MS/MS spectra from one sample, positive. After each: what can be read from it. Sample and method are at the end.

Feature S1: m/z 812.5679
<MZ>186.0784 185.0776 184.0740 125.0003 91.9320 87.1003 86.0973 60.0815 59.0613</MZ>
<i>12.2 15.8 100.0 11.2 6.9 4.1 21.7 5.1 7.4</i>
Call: By mass alone: 86.0973 C5H12N+, 60.0815 C3H10N+, 59.0613 C2H7N2+. Formula: undetermined. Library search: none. Eluted at 12.1 min.

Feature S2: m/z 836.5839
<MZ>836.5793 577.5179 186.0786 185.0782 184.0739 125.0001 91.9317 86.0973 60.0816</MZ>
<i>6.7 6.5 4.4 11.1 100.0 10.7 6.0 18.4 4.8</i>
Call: Ion formula probably C47H83NO9P+. Eluted at 12.1 min.
Annotated peaks: 60.0816: C3H10N+; 86.0973: C5H12N+; 125.0001: C2H6O4P+; 836.5793: C47H83NO9P+ precursor

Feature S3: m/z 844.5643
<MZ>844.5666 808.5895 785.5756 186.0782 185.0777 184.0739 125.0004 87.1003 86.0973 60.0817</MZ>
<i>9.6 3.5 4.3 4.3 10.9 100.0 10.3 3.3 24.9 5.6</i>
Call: By mass alone: 86.0973 C5H12N+, 60.0817 C3H10N+. Formula: undetermined. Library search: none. Eluted at 11.6 min.

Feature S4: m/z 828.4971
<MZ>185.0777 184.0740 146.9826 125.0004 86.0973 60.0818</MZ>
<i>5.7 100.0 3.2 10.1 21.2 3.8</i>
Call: Ion formula probably C45H76KNO8P+. Eluted at 11.6 min.
Annotated peaks: 86.0973: C5H12N+

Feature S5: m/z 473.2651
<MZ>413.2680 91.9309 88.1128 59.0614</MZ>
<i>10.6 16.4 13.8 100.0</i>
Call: By mass alone: 88.1128 C5H14N+, 59.0614 C2H7N2+. Formula candidates: C26H37N2O6+, score 0.12. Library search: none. Eluted at 11.7 min.

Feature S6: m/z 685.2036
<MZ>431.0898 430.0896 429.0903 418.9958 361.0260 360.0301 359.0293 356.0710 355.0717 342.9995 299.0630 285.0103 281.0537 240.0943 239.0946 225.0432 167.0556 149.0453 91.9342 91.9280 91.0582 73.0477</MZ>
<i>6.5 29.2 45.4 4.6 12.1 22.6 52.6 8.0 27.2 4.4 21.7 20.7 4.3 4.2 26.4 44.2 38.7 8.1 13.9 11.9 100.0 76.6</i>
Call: Likely siloxane background ion. (p = 0.95). Eluted at 12.0 min.

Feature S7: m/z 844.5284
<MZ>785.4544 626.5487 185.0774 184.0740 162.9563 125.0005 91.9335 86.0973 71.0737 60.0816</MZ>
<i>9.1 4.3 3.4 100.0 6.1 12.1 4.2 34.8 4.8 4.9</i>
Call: Likely the lipid PC 38:6 (C46H80NO8P, [M+K]+). This ion alone may not settle the call. (p = 0.76). Eluted at 12.0 min.
Annotated peaks: 60.0816: C3H10N+; 86.0973: C5H12N+; 162.9563: C2H5KO4P+; 785.4544: C43H71KO8P+ loss of C3H9N

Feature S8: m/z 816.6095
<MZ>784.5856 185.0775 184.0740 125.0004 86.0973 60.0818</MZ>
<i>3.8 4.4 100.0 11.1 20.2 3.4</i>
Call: Ion formula probably C45H87NO9P+. Eluted at 12.2 min.
Annotated peaks: 86.0973: C5H12N+; 125.0004: C2H6O4P+

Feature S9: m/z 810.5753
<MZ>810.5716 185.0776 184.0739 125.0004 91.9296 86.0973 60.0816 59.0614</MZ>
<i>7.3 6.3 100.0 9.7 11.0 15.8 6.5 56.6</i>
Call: By mass alone: 86.0973 C5H12N+, 60.0816 C3H10N+, 59.0614 C2H7N2+. Formula: undetermined. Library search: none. Eluted at 11.9 min.

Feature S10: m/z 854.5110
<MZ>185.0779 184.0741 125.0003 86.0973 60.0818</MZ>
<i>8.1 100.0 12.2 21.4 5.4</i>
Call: By mass alone: 86.0973 C5H12N+, 60.0818 C3H10N+. Formula: undetermined. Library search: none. Eluted at 11.3 min.

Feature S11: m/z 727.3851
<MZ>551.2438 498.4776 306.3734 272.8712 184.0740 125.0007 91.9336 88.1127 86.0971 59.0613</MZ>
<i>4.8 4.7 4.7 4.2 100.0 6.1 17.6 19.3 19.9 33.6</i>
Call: By mass alone: 88.1127 C5H14N+, 86.0971 C5H12N+, 59.0613 C2H7N2+. Formula: undetermined. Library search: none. Eluted at 11.7 min.

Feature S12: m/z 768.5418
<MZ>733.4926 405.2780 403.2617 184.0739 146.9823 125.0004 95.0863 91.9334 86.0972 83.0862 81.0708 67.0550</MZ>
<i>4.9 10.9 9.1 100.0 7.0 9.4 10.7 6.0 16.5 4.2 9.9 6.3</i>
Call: By mass alone: 95.0863 C7H11+, 86.0972 C5H12N+, 81.0708 C6H9+, 67.0550 C5H7+. Formula: undetermined. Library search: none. Eluted at 11.9 min.

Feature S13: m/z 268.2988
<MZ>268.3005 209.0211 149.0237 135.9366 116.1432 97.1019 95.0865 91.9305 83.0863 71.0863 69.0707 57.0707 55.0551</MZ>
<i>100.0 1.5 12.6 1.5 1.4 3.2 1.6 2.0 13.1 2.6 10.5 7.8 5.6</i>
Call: Tentatively 2-dodecyl-6-methylpiperidine, CCCCCCCCCCCCC1CCCC(C)N1 or a related isomer (C18H37N, [M+H]+). (p = 0.51). Eluted at 12.1 min.
Annotated peaks: 55.0551: C4H7+; 57.0707: C4H9+; 69.0707: C5H9+; 71.0863: C5H11+; 83.0863: C6H11+; 95.0865: C7H11+; 97.1019: C7H13+; 116.1432: C7H18N+; 268.3005: C18H38N+ precursor
Chance of each structure for C18H37N [M+H]+: 2-dodecyl-6-methylpiperidine, CCCCCCCCCCCCC1CCCC(C)N1 25%; Oleylamine, CCCCCCCCC=CCCCCCCCCN 13%; not listed 62%

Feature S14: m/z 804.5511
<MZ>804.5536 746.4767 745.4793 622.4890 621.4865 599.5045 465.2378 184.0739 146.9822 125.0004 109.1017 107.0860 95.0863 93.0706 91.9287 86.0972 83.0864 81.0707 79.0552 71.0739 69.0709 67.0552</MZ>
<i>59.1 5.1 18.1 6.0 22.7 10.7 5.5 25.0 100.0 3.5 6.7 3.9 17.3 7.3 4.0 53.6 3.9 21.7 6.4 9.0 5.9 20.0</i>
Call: A weak lead: PC 36:4, C44H80NO8P, [M+Na]+. (p = 0.60). Eluted at 11.5 min.
Annotated peaks: 67.0552: C5H7+; 69.0709: C5H9+; 79.0552: C6H7+; 81.0707: C6H9+; 86.0972: C5H12N+; 93.0706: C7H9+; 95.0863: C7H11+; 109.1017: C8H13+; 146.9822: C2H5NaO4P+; 465.2378: C23H39NaO6P+; 745.4793: C41H71NaO8P+ loss of C3H9N; 746.4767: C40H70NNaO8P+ loss of C4H10; 804.5536: C44H80NNaO8P+ precursor

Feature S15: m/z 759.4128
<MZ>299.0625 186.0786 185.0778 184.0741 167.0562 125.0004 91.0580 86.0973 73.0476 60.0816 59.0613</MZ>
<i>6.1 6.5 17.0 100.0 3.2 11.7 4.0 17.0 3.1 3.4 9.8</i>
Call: By mass alone: 86.0973 C5H12N+, 59.0613 C2H7N2+. Formula: undetermined. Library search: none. Eluted at 11.7 min.

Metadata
Sample origin: Homo sapiens
MS platform: Q-Exactive
Preparation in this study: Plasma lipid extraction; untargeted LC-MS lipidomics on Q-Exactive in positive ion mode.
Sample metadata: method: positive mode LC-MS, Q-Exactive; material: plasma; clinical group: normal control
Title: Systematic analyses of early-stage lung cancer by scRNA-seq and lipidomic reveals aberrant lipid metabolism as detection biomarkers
